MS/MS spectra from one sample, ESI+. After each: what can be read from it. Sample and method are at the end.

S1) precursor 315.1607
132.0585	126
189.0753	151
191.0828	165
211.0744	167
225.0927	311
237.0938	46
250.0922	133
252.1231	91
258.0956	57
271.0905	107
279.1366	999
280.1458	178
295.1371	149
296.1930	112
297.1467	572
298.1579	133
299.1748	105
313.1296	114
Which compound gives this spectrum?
Ion C19H23O4+, likely [M+H]+ of C19H22O4; structure open. This scan alone may not settle the call. (p = 0.74). tR 176 s.
Annotated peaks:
  211.0744: C14H11O2+
  279.1366: C19H19O2+ loss of 2 H2O
  280.1458: C19H20O2+•
  297.1467: C19H21O3+ loss of H2O
  298.1579: C19H22O3+•

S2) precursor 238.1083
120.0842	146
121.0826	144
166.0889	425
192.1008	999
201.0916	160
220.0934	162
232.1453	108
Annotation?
Composition C12H16NO4+; not identified further. This scan alone may not settle the call. tR 178 s.

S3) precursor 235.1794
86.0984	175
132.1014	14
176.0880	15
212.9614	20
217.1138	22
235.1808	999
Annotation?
Composition C14H23N2O+; not identified further. This scan alone may not settle the call. tR 152 s.

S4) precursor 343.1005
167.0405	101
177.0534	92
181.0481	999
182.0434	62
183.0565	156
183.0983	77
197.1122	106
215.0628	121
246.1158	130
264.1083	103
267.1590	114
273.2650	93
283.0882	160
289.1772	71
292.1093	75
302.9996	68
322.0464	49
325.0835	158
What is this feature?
Composition C15H19O9+; not identified further. This scan alone may not settle the call. tR 182 s.

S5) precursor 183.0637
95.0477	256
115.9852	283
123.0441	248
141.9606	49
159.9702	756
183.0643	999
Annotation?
Composition C9H11O4+; not identified further. This scan alone may not settle the call. tR 170 s.

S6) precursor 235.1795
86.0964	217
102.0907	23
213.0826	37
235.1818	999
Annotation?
Ion C14H23N2O+, likely [M+H]+ of C14H22N2O; structure open. (p = 0.80). tR 154 s.
Annotated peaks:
  86.0964: C5H12N+
  102.0907: C5H12NO+
  235.1818: precursor

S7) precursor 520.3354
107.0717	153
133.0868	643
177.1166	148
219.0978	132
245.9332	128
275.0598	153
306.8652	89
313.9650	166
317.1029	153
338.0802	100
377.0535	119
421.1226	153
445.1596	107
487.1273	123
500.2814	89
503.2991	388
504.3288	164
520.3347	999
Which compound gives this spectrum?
Ion formula probably C22H50NO12+. This scan alone may not settle the call. tR 177 s.

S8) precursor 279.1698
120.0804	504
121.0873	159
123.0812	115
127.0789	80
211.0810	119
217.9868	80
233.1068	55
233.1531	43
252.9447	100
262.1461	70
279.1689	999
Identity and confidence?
Ion C15H23N2O3+, likely [M+H]+ of C15H22N2O3; structure open. Class: Carboxylic acids and derivatives. (p = 0.76). tR 168 s.
Annotated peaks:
  120.0804: C8H10N+
  121.0873: C8H11N+•
  123.0812: C8H11O+
  279.1689: precursor
Structure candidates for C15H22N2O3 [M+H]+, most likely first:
  H-Phe-Leu-OH, CC(C)CC(NC(=O)C(N)Cc1ccccc1)C(=O)O: 12%
  Phenylalanylisoleucine, CCC(C)C(NC(=O)C(N)Cc1ccccc1)C(=O)O: 5%
  other: 83%

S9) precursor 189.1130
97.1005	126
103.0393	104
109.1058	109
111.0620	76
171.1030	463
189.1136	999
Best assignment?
Mass differences fit H2O to 171.1030. By mass alone: 103.0393 C4H7O3+, 97.1005 C7H13+. tR 196 s.

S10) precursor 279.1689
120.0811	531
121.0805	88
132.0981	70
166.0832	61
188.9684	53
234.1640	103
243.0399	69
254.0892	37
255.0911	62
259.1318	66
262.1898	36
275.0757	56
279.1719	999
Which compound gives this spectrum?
Ion C15H23N2O3+, likely [M+H]+ of C15H22N2O3; structure open. tR 169 s.

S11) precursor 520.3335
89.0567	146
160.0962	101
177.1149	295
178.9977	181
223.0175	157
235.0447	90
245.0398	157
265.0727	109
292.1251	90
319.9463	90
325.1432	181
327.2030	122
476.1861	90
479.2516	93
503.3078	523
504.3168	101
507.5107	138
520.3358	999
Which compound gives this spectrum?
Ion formula probably C22H50NO12+. This scan alone may not settle the call. tR 176 s.

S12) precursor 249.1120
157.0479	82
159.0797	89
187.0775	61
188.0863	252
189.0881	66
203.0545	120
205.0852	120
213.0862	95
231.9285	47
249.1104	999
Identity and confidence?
Ion formula probably C14H17O4+. tR 173 s.

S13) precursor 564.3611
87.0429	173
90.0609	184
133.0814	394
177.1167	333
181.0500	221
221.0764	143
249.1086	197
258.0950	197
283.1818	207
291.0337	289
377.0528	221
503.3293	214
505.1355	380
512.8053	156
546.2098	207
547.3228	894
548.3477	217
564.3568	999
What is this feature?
Composition C24H54NO13+; not identified further. This scan alone may not settle the call. tR 183 s.

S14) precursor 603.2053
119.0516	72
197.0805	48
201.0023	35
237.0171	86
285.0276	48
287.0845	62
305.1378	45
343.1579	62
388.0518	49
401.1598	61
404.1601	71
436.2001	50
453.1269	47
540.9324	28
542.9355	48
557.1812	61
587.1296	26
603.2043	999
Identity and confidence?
Ion formula probably C28H36NaO13+. This scan alone may not settle the call. (p = 0.79). tR 194 s.
Annotated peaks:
  197.0805: C10H13O4+
  201.0023: C7H5O7+
  343.1579: C13H27O10+
  603.2043: precursor

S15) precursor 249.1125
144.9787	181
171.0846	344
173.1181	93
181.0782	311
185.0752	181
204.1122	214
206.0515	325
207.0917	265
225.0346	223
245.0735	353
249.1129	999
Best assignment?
Ion formula probably C14H17O4+. This scan alone may not settle the call. Much of the strong signal is not assigned to this ion. tR 185 s.

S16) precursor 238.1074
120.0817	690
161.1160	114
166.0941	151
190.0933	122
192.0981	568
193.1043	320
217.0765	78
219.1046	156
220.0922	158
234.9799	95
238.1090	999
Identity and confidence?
Composition C12H16NO4+; not identified further. This scan alone may not settle the call. tR 177 s.

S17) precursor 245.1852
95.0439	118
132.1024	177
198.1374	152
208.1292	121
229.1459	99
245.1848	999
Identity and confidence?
Ion C12H25N2O3+, likely [M+H]+ of C12H24N2O3; structure open. Class: Carboxylic acids and derivatives. This scan alone may not settle the call. (p = 0.89). tR 154 s.
Annotated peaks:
  132.1024: C6H14NO2+
  245.1848: precursor
Structure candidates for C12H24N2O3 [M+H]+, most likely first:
  Leucylleucine, CC(C)CC(N)C(=O)NC(CC(C)C)C(=O)O: 19%
  H-Leu-Ile-OH, CCC(C)C(NC(=O)C(N)CC(C)C)C(=O)O: 3%
  other: 78%

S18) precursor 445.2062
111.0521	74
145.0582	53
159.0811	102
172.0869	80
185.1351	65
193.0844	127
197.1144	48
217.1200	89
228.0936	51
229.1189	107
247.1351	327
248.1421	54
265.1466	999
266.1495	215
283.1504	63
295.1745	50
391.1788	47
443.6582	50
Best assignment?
Composition C21H33O10+; not identified further. This scan alone may not settle the call. Much of the strong signal is not assigned to this ion. tR 162 s.

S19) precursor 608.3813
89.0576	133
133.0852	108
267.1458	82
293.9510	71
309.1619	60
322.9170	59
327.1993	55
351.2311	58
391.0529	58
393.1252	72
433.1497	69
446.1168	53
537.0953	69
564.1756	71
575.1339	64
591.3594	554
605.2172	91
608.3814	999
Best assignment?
Composition C26H58NO14+; not identified further. This scan alone may not settle the call. tR 186 s.

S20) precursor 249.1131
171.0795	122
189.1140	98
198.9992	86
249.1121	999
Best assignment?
Composition C14H17O4+; not identified further. This scan alone may not settle the call. tR 172 s.

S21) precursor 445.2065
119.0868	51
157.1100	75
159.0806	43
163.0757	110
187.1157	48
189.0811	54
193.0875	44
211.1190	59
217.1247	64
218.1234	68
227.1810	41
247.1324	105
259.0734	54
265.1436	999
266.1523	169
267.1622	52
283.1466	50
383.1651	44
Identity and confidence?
Ion C21H33O10+, likely [M+H]+ of C21H32O10; structure open. This scan alone may not settle the call. (p = 0.75). tR 161 s.
Annotated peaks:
  159.0806: C11H11O+
  163.0757: C10H11O2+
  211.1190: C8H19O6+
  227.1810: C17H23+
  247.1324: C15H19O3+
  265.1436: C15H21O4+
  266.1523: C15H22O4+•

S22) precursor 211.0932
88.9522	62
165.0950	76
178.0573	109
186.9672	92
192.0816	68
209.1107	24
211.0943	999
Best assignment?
Composition C9H16NaO4+; not identified further. This scan alone may not settle the call. tR 195 s.

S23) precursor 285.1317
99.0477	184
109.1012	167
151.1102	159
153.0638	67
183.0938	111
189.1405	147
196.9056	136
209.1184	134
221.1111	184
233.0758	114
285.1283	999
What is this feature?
Ion formula probably C12H22NaO6+. This ion alone may not settle the call. tR 191 s.

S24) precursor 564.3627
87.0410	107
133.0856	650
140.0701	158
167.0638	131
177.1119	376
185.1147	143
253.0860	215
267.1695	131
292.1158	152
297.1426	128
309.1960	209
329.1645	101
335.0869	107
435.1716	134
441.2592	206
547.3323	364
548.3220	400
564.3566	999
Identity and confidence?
Ion formula probably C24H54NO13+. This scan alone may not settle the call. (p = 0.90). tR 181 s.
Annotated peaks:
  133.0856: C6H13O3+
  177.1119: C8H17O4+
  253.0860: C16H13O3+
  292.1158: C15H18NO5+
  547.3323: C24H51O13+ loss of NH3
  564.3566: precursor

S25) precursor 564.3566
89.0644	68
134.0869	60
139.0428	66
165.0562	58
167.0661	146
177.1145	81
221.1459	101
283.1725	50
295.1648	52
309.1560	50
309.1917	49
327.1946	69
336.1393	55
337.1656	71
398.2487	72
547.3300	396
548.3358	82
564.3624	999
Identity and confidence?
Composition C24H54NO13+; not identified further. This scan alone may not settle the call. tR 182 s.

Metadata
Source: Homo sapiens
Instrument: maXis
Preparation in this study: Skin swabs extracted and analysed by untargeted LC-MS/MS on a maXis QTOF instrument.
Clinical group: psoriasis
Material: skin swab
Project: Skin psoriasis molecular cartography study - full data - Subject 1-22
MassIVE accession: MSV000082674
